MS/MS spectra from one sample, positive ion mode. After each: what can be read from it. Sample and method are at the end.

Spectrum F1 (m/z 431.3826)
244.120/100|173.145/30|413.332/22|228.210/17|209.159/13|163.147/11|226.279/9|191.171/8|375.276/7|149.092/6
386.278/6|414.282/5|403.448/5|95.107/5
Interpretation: By mass alone: 163.147 C12H19+, 149.092 C5H13N2O3+. Formula: undetermined. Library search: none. Retention time: 25.3 min.

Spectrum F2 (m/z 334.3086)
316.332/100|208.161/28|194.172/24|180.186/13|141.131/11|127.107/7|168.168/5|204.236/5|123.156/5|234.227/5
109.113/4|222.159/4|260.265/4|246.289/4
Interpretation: Composition C22H40NO+; not identified further. A better scan would help confirm this. Some main peaks are unassigned, so the spectrum may be mixed. Retention time: 25.3 min.

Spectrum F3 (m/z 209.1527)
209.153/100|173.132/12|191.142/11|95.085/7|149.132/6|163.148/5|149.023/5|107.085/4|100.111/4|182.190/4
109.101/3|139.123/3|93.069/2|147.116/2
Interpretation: C13H21O2+; most likely C13H20O2 as [M+H]+. No structure assigned. Retention time: 25.4 min.
Annotated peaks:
  93.069: C7H9+ (loss of C6H12O2)
  95.085: C7H11+ (loss of C6H10O2)
  107.085: C8H11+ (loss of C5H10O2)
  109.101: C8H13+ (loss of C5H8O2)
  147.116: C11H15+ (loss of C2H6O2)
  149.132: C11H17+ (loss of C2H4O2)
  163.148: C12H19+ (loss of CH2O2)
  173.132: C13H17+ (loss of 2 H2O)
  191.142: C13H19O+ (loss of H2O)
  209.153: C13H21O2+ precursor

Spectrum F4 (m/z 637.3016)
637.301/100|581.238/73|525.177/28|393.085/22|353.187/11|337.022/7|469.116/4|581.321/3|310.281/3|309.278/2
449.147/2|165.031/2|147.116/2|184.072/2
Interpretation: Best ion formula, uncertain: C33H51O8P2+. A better scan would help confirm this. Retention time: 24.8 min.
Annotated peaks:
  337.022: C11H15O8P2+
  353.187: C19H30O4P+
  393.085: C15H23O8P2+
  469.116: C21H27O8P2+ (loss of C12H24)
  525.177: C25H35O8P2+ (loss of C8H16)
  581.238: C29H43O8P2+ (loss of C4H8)
  637.301: C33H51O8P2+ precursor
Possible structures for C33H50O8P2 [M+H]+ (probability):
  CC(C)(C)c1ccc(OP2(=O)OCC3(CO2)COP(=O)(Oc2ccc(C(C)(C)C)cc2C(C)(C)C)OC3)c(C(C)(C)C)c1, p=0.34
  other, p=0.66

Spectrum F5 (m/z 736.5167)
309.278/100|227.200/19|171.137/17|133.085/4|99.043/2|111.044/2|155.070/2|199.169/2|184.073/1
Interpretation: C38H74NO12+; most likely C38H70O12 as [M+NH4]+. No structure assigned. Retention time: 24.7 min.
Annotated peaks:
  171.137: C10H19O2+
  227.200: C14H27O2+
  309.278: C20H37O2+
Possible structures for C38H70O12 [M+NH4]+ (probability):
  CCCCCCCCC=CCCCCCCCC(=O)OCCOCCOCCOCCOCCOCCOCCOC(=O)CCCCC(=O)O (in silico), p=0.20
  other, p=0.80

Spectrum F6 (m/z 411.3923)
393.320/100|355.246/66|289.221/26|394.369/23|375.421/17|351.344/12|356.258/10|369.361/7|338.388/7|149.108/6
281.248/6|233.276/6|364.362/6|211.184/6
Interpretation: Best ion formula, uncertain: C25H51N2O2+. This ion alone may not settle the call. Some main peaks are unassigned, so the spectrum may be mixed. Retention time: 24.7 min.

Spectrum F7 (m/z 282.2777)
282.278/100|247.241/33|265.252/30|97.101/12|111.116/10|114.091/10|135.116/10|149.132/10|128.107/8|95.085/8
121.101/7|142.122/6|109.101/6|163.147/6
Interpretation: Tentatively the lipid FA 18:1 amide (C18H35NO, [M+H]+). Retention time: 25.5 min.
Annotated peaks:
  95.085: C7H11+ (loss of C11H25NO)
  97.101: C7H13+ (loss of C11H23NO)
  109.101: C8H13+ (loss of C10H23NO)
  111.116: C8H15+ (loss of C10H21NO)
  114.091: C6H12NO+ (loss of C12H24)
  121.101: C9H13+ (loss of C9H23NO)
  128.107: C7H14NO+ (loss of C11H22)
  135.116: C10H15+ (loss of C8H21NO)
  142.122: C8H16NO+ (loss of C10H20)
  149.132: C11H17+ (loss of C7H19NO)
  247.241: C18H31+ (loss of H2O + NH3)
  265.252: C18H33O+ (loss of NH3)
  282.278: C18H36NO+ precursor

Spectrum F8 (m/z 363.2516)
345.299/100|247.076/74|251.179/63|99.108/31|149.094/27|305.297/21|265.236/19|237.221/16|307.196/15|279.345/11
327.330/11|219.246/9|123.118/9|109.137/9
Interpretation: Best ion formula, uncertain: C22H35O4+. Retention time: 25.1 min.

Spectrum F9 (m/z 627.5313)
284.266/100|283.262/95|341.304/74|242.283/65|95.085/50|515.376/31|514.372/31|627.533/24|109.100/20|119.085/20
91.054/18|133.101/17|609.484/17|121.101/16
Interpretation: Best ion formula, uncertain: C41H71O4+. Retention time: 24.9 min.
Annotated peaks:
  91.054: C7H7+
  95.085: C7H11+
  109.100: C8H13+
  119.085: C9H11+
  121.101: C9H13+
  133.101: C10H13+
  283.262: C18H35O2+
  341.304: C21H41O3+
  627.533: C41H71O4+ precursor

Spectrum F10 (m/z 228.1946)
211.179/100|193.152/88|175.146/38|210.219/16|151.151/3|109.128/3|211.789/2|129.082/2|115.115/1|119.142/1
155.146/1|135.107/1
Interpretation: Composition C13H26NO2+; not identified further. A better scan would help confirm this. Some main peaks are unassigned, so the spectrum may be mixed. Retention time: 25.0 min.

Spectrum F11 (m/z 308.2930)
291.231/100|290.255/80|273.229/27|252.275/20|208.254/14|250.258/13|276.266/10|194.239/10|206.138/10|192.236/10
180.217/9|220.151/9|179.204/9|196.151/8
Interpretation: Composition C20H38NO+; not identified further. A better scan would help confirm this. Some main peaks are unassigned, so the spectrum may be mixed. Retention time: 25.4 min.

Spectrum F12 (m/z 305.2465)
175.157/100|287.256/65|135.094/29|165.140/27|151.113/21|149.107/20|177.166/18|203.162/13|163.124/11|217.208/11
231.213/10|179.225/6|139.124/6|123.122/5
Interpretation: Composition C20H33O2+; not identified further. A better scan would help confirm this. Some main peaks are unassigned, so the spectrum may be mixed. Retention time: 24.9 min.

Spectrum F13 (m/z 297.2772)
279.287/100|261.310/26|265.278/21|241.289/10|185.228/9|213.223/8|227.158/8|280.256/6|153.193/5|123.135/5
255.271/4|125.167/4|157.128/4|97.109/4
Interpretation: Composition C19H37O2+; not identified further. A better scan would help confirm this. Some main peaks are unassigned, so the spectrum may be mixed. Retention time: 25.2 min.

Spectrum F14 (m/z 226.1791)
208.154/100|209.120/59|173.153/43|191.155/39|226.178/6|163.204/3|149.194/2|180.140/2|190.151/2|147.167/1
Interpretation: Composition C13H24NO2+; not identified further. A better scan would help confirm this. Some main peaks are unassigned, so the spectrum may be mixed. Retention time: 25.3 min.

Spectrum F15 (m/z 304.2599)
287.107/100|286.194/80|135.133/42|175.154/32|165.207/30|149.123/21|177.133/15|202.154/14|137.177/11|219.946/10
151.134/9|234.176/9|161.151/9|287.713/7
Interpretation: Composition C18H35NNaO+; not identified further. This ion alone may not settle the call. Retention time: 25.6 min.

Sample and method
Organism or sample type: Homo sapiens
MS platform: LTQ Orbitrap Velos
Extract: MPLEx chloroform phase (lipids)
Method: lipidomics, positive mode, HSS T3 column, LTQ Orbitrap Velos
Treatment: icMERS-CoV infection
Time: 12 h
Material: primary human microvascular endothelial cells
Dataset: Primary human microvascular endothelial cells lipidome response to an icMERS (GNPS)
Tags: omics, lipidomics, MERS-CoV
Repository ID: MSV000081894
